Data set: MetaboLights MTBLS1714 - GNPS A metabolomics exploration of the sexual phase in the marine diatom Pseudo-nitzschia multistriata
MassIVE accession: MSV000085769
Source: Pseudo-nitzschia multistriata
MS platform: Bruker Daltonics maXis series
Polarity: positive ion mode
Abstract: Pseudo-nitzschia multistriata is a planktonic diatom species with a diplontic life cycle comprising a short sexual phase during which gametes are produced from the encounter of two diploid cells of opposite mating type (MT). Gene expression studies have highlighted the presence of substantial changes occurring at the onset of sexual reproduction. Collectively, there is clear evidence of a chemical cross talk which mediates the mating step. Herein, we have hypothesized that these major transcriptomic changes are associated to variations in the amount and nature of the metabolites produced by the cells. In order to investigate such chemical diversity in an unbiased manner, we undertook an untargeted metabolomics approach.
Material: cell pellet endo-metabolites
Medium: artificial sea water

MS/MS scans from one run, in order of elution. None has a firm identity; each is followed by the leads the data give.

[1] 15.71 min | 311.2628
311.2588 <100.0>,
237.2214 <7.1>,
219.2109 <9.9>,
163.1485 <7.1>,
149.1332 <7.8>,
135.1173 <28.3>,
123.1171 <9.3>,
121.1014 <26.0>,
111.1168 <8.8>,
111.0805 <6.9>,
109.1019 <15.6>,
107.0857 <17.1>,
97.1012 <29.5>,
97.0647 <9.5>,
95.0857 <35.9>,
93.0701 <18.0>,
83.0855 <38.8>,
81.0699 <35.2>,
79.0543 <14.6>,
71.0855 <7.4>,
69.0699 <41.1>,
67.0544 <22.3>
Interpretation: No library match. No formula scored well. By mass alone: 111.1168 C8H15+, 111.0805 C7H11O+, 107.0857 C8H11+, 97.1012 C7H13+, 97.0647 C6H9O+, 95.0857 C7H11+, 93.0701 C7H9+, 83.0855 C6H11+, 81.0699 C6H9+, 79.0543 C6H7+, 71.0855 C5H11+, 69.0699 C5H9+, 67.0544 C5H7+.

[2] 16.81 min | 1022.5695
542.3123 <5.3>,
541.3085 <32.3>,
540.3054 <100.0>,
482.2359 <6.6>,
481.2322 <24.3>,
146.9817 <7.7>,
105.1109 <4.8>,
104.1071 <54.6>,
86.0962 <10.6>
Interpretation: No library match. No formula scored well. By mass alone: 104.1071 C5H14NO+, 86.0962 C5H12N+. Often a marker: 104.1071 (choline); isomers are possible.

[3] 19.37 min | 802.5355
802.5316 <5.1> = precursor,
185.0766 <4.4>,
184.0733 <100.0> = C5H15NO4P+,
125.0001 <12.5> = C2H6O4P+,
86.0963 <16.1> = C5H12N+
Interpretation: C46H77NO8P+; most likely C46H76NO8P as [M+H]+. No structure assigned. Class: Glycerophospholipids. Estimated probability 0.85.

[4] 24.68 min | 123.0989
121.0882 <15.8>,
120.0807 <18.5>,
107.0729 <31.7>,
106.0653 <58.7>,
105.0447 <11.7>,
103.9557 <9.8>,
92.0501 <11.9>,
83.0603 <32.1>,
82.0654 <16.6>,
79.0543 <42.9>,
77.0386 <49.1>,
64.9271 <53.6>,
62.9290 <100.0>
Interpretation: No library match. No formula scored well.

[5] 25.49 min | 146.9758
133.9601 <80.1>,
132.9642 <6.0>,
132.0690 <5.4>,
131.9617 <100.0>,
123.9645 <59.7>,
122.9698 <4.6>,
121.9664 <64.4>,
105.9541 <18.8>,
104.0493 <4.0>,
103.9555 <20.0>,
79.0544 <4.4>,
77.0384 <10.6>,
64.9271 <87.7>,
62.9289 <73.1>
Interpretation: Likely inorganic or metal-containing ion. Estimated probability 0.80.

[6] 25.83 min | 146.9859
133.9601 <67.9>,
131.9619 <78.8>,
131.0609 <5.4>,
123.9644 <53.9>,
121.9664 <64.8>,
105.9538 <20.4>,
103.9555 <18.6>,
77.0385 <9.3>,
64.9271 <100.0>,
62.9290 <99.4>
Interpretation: Likely inorganic or metal-containing ion. Estimated probability 0.80.

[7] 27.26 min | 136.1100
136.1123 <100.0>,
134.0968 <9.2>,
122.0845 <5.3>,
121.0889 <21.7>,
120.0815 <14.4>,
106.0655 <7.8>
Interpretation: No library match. No formula scored well.

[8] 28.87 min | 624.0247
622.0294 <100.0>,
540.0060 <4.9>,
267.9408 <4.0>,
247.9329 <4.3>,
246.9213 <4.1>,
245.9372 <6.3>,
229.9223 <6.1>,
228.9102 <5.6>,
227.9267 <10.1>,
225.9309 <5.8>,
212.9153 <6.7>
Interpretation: Likely inorganic or metal-containing ion. Estimated probability 0.80.
